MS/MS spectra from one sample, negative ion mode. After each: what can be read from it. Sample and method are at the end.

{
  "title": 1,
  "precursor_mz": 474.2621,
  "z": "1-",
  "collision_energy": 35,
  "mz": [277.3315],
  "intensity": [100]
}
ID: Composition C23H41NO7P-; not identified further. This scan alone may not settle the call. Some main peaks are unassigned, so the spectrum may be mixed. Observed at 4421 s.

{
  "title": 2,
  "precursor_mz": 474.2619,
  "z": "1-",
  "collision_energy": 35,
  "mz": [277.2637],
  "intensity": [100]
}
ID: Composition C23H41NO7P-; not identified further. This scan alone may not settle the call. Observed at 4426 s.

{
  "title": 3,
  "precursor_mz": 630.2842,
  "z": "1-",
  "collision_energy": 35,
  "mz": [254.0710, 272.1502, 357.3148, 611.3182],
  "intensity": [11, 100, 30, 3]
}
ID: Ranked ion formulas (unconfirmed): C33H45NO9P- 0.66. The first would be C33H46NO9P as [M-H]-. Assuming C33H45NO9P-: fragments: 357.3148 C25H41O-, 272.1502 C13H22NO5-. Observed at 4431 s.

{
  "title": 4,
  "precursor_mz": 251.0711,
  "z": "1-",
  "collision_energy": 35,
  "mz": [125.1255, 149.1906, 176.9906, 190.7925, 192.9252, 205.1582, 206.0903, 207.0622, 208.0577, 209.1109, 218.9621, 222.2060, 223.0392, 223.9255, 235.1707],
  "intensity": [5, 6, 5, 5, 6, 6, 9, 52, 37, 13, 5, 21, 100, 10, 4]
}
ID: Ion formula probably C16H11O3-. Observed at 4434 s.

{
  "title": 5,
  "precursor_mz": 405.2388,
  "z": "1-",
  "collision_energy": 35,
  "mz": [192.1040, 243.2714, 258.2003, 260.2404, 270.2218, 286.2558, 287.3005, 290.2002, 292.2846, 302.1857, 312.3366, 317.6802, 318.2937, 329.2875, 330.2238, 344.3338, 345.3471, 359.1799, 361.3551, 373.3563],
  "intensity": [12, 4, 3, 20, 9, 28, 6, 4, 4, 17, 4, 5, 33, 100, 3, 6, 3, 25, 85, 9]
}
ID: Composition C22H33N2O5-; not identified further. This scan alone may not settle the call. Some main peaks are unassigned, so the spectrum may be mixed. Observed at 4434 s.

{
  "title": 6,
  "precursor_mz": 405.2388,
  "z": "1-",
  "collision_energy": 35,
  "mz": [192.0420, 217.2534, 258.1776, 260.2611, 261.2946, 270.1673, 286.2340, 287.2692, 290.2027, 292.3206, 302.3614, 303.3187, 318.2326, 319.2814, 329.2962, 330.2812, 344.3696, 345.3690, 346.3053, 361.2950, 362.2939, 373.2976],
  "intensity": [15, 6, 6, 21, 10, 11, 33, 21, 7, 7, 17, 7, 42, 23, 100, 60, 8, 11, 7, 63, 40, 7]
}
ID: Composition C22H33N2O5-; not identified further. This scan alone may not settle the call. Some main peaks are unassigned, so the spectrum may be mixed. Observed at 4435 s.

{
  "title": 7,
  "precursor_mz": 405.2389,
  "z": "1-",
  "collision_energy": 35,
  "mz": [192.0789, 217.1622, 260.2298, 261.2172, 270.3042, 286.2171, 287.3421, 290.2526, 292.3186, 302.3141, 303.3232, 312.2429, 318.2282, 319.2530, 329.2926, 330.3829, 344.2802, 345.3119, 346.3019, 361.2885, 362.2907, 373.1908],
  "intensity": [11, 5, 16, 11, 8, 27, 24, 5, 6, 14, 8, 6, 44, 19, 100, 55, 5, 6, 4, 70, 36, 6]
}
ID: Composition C22H33N2O5-; not identified further. This scan alone may not settle the call. Some main peaks are unassigned, so the spectrum may be mixed. Observed at 4437 s.

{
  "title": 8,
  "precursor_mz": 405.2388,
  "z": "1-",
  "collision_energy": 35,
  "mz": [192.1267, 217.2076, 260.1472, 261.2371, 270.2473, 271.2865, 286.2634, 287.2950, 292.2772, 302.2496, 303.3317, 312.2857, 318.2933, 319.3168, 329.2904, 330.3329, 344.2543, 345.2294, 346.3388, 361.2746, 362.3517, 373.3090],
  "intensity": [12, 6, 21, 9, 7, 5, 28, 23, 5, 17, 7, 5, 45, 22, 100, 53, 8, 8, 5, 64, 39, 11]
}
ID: Composition C22H33N2O5-; not identified further. This scan alone may not settle the call. Some main peaks are unassigned, so the spectrum may be mixed. Observed at 4439 s.

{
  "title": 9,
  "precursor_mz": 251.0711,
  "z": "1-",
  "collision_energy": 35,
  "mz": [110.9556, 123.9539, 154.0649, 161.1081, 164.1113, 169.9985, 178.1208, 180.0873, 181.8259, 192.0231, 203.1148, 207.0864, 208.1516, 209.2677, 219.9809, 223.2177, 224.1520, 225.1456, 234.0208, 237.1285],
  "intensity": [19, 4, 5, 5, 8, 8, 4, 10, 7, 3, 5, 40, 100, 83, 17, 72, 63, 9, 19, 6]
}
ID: Ion formula probably C16H11O3-. This scan alone may not settle the call. Some main peaks are unassigned, so the spectrum may be mixed. Observed at 4440 s.

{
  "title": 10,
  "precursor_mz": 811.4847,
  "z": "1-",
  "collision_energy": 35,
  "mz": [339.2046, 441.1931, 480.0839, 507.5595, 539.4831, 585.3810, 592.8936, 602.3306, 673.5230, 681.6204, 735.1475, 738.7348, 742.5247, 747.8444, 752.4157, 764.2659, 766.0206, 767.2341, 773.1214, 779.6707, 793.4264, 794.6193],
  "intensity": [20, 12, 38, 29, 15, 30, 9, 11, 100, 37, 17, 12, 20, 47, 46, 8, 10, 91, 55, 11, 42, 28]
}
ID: Ion formula probably C43H71O14-. Some main peaks are unassigned, so the spectrum may be mixed. Observed at 4441 s.

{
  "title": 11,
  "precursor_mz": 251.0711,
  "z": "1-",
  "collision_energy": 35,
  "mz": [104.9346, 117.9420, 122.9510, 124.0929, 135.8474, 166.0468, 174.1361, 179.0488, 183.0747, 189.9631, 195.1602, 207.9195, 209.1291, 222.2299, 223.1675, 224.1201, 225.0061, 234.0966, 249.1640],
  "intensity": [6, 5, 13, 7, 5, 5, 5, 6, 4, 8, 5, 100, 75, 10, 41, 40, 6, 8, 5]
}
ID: Ion formula probably C16H11O3-. This scan alone may not settle the call. Some main peaks are unassigned, so the spectrum may be mixed. Observed at 4442 s.

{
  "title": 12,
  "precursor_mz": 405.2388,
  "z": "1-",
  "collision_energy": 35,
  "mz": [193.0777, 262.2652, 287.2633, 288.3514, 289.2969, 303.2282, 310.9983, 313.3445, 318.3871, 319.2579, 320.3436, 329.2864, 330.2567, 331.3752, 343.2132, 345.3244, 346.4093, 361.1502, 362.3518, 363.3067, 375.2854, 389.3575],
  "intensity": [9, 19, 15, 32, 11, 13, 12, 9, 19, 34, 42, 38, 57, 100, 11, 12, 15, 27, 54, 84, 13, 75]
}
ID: Composition C22H33N2O5-; not identified further. This scan alone may not settle the call. Some main peaks are unassigned, so the spectrum may be mixed. Observed at 4445 s.

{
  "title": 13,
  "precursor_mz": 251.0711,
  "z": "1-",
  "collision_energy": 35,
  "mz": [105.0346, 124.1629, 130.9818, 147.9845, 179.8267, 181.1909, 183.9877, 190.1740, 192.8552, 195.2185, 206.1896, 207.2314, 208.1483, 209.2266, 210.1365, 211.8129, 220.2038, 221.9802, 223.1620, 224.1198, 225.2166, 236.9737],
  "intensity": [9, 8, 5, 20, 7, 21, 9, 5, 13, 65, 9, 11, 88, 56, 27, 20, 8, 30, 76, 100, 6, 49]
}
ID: Ion formula probably C16H11O3-. This scan alone may not settle the call. Some main peaks are unassigned, so the spectrum may be mixed. Observed at 4445 s.

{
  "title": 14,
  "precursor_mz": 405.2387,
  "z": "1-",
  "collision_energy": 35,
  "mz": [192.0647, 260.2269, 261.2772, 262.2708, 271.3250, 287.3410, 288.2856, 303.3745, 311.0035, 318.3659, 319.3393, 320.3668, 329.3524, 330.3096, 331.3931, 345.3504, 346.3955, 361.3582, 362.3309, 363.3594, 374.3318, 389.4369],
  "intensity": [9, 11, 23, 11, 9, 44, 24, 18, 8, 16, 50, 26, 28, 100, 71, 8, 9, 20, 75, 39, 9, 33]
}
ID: Composition C22H33N2O5-; not identified further. This scan alone may not settle the call. Some main peaks are unassigned, so the spectrum may be mixed. Observed at 4447 s.

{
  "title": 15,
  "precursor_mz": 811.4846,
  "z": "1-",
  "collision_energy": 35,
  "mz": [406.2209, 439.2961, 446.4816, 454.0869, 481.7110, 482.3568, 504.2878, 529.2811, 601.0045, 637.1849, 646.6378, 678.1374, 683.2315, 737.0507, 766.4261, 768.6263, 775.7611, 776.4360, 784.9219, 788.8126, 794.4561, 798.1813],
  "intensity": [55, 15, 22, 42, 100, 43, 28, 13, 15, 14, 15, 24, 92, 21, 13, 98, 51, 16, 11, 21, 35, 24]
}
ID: Precursor loses NH3 to 794.4561, C2H7N to 766.4261. Observed at 4449 s.

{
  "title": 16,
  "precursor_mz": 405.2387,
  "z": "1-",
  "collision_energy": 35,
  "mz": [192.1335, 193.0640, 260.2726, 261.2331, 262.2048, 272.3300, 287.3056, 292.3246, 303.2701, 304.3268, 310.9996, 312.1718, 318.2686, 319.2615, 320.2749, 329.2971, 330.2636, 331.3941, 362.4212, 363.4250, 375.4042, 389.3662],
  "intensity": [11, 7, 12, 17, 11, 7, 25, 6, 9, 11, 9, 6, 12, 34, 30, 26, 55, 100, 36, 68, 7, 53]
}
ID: Composition C22H33N2O5-; not identified further. This scan alone may not settle the call. Some main peaks are unassigned, so the spectrum may be mixed. Observed at 4449 s.

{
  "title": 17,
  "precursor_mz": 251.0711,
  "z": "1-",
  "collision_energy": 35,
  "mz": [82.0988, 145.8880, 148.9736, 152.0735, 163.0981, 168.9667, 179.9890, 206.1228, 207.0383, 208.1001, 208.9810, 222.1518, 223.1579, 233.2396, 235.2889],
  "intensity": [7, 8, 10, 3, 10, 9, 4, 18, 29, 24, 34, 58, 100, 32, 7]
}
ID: Composition C16H11O3-; not identified further. This scan alone may not settle the call. Observed at 4484 s.

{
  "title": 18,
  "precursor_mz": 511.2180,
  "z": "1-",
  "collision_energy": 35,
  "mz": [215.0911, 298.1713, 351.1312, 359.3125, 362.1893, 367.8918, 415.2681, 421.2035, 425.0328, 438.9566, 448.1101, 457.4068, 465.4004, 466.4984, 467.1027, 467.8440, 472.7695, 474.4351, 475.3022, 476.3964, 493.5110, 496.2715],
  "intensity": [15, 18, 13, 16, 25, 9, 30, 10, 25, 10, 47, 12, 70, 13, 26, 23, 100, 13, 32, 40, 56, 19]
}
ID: Ion formula probably C25H35O11-. Some main peaks are unassigned, so the spectrum may be mixed. Observed at 4486 s.

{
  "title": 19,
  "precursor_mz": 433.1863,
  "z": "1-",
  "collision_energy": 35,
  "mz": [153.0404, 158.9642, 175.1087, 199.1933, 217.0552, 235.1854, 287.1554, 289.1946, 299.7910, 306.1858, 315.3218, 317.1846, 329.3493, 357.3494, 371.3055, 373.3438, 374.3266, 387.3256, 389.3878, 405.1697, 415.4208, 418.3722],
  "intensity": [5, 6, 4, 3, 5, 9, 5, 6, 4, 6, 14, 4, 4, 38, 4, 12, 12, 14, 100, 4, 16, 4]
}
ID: Ion formula probably C23H29O8-. Some main peaks are unassigned, so the spectrum may be mixed. Observed at 4488 s.

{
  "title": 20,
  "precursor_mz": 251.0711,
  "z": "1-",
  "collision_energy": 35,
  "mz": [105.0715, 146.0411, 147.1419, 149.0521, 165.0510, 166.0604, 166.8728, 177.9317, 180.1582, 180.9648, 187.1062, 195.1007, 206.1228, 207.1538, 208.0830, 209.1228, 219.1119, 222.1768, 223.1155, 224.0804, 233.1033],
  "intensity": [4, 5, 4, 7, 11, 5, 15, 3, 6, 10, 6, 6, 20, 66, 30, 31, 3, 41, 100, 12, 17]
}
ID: Composition C16H11O3-; not identified further. This scan alone may not settle the call. Observed at 4490 s.

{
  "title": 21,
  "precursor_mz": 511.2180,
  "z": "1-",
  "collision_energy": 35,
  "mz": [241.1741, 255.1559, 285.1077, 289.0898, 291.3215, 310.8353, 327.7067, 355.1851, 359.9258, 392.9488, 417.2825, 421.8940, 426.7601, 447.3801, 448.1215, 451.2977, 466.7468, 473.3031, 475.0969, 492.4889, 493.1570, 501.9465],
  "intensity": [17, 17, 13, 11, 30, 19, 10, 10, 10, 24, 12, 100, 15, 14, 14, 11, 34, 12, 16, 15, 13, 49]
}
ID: Ion formula probably C25H35O11-. Some main peaks are unassigned, so the spectrum may be mixed. Observed at 4510 s.

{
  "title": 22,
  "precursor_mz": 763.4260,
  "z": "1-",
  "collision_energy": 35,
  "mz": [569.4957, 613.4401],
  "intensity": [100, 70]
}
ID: Ion formula probably C41H63O13-. This scan alone may not settle the call. Some main peaks are unassigned, so the spectrum may be mixed. Observed at 4514 s.

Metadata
Listed for the study as a whole: Petroselinum crispum, blank sample
MS platform: LTQ-FT (Thermo Fisher Scientific)
Sample metadata: treatment: cultivation shelf grown; cultivar: Paramount; organism: Petroselinum crispum; tissue: root
Study: LC-MS analysis of parsley
Accession: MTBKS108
